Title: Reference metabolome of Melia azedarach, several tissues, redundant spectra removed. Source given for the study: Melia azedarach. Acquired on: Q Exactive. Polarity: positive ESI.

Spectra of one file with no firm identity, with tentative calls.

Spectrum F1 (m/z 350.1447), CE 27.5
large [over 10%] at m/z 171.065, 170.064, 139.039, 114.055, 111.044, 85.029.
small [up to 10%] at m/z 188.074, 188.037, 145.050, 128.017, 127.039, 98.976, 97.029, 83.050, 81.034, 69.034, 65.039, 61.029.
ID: Tentatively COc1ccc(O)c(OC2OC(CO)C(O)C(O)C2O)c1OC or a related isomer (C14H20O9, [M+NH4]+). Class: Organooxygen compounds. Confidence 0.50.
Peaks: 65.039 C5H5+ | 69.034 C4H5O+ | 81.034 C5H5O+ | 85.029 C4H5O2+ | 97.029 C5H5O2+ | 111.044 C6H7O2+ | 127.039 C6H7O3+ | 139.039 C7H7O3+ | 145.050 C6H9O4+ | 171.065 C8H11O4+
Possible structures for C14H20O9 [M+NH4]+ (probability): Koaburaside, COc1cc(OC2OC(CO)C(O)C(O)C2O)cc(OC)c1O, p=23% | Leonuriside A, COc1cc(O)cc(OC)c1OC1OC(CO)C(O)C(O)C1O, p=10% | COc1ccc(O)c(OC2OC(CO)C(O)C(O)C2O)c1OC, p=5% | none of these, p=62%

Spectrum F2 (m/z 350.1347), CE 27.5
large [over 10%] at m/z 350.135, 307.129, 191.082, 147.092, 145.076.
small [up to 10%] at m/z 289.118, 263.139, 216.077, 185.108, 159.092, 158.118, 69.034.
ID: Likely formula C16H19N3O6 ([M+H]+, ion C16H20N3O6+). Confidence 0.75.
Peaks: 69.034 C4H5O+ | 145.076 C9H9N2+ | 147.092 C9H11N2+ | 158.118 C8H16NO2+ | 159.092 C10H11N2+ | 191.082 C10H11N2O2+ | 216.077 C11H10N3O2+ | 263.139 C14H19N2O3+ (C2HNO3 lost) | 307.129 C15H19N2O5+ (HNCO lost) | 350.135 precursor

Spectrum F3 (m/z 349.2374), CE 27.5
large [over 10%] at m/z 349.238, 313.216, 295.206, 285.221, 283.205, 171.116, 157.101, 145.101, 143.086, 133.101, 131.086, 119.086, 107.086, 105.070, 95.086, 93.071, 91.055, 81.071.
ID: Tentatively Alfadolone, CC12CC(=O)C3C(CCC4CC(O)CCC43C)C1CCC2C(=O)CO (C21H32O4, [M+H]+). Confidence 0.52.
Peaks: 81.071 C6H9+ | 91.055 C7H7+ | 93.071 C7H9+ | 95.086 C7H11+ | 105.070 C8H9+ | 107.086 C8H11+ | 119.086 C9H11+ | 131.086 C10H11+ | 133.101 C10H13+ | 143.086 C11H11+ | 145.101 C11H13+ | 157.101 C12H13+ | 171.116 C13H15+ | 295.206 C21H27O+ (3 H2O lost) | 313.216 C21H29O2+ (2 H2O lost) | 349.238 precursor
Possible structures for C21H32O4 [M+H]+ (probability): Alfadolone, CC12CC(=O)C3C(CCC4CC(O)CCC43C)C1CCC2C(=O)CO, p=52% | CC(=O)C1(O)CCC2C3CCC4CC(O)CCC4(C)C3C(=O)CC21C, p=8% | none of these, p=40%

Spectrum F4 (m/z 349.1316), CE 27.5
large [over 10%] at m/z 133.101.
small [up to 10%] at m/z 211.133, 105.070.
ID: Tentative formulas, best first: C15H25O7S+ 0.86. Assuming C15H25O7S+: peaks explained: 211.133 C12H19O3+, 133.101 C10H13+.

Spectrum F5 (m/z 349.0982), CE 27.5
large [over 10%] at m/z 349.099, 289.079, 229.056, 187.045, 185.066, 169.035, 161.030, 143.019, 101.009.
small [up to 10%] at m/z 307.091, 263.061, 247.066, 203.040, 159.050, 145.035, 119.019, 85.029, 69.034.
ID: Neutral losses: C2H4O2 to 289.079, C6H10O5 to 187.045, C6H12O6 to 169.035.

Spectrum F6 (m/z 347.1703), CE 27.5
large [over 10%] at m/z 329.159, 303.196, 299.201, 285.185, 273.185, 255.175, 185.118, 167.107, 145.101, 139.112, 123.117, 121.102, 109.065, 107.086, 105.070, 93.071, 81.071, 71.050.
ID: Ion formula C16H27O8+; adduct and structure open. Confidence 1.00.
Peaks: 71.050 C4H7O+ | 81.071 C6H9+ | 93.071 C7H9+ | 105.070 C8H9+ | 107.086 C8H11+ | 109.065 C7H9O+ | 121.102 C9H13+ | 123.117 C9H15+ | 139.112 C9H15O+ | 145.101 C11H13+ | 167.107 C10H15O2+ | 185.118 C10H17O3+

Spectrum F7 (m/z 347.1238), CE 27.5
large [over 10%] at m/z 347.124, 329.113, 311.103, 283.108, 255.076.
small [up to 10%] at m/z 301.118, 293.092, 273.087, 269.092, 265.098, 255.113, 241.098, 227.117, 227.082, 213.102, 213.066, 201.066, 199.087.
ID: Likely formula C17H18N2O6 ([M+H]+, ion C17H19N2O6+). Confidence 0.87.
Peaks: 199.087 C12H11N2O+ | 201.066 C11H9N2O2+ | 213.066 C12H9N2O2+ | 213.102 C13H13N2O+ | 227.082 C13H11N2O2+ | 241.098 C14H13N2O2+ | 255.076 C14H11N2O3+ (C3H8O3 lost) | 255.113 C15H15N2O2+ (C2H4O4 lost) | 265.098 C16H13N2O2+ (CH6O4 lost) | 269.092 C15H13N2O3+ (C2H6O3 lost) | 283.108 C16H15N2O3+ (CH2O2 + H2O lost) | 311.103 C17H15N2O4+ (2 H2O lost) | 329.113 C17H17N2O5+ (H2O lost) | 347.124 precursor
Possible structures for C17H18N2O6 [M+H]+ (probability): O=Cc1cc(CCC(=O)O)c(Cc2[nH]c(C=O)cc2CCC(=O)O)[nH]1, p=20% | none of these, p=80%

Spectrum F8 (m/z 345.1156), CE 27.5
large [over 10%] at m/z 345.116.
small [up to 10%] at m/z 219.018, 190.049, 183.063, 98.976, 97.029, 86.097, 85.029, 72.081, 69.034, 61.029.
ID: Neutral losses: C6H10O5 to 183.063. Fragments with one fitting formula: 97.029 C5H5O2+, 86.097 C5H12N+, 72.081 C4H10N+. Possible markers: 86.097 (leucine or isoleucine immonium).
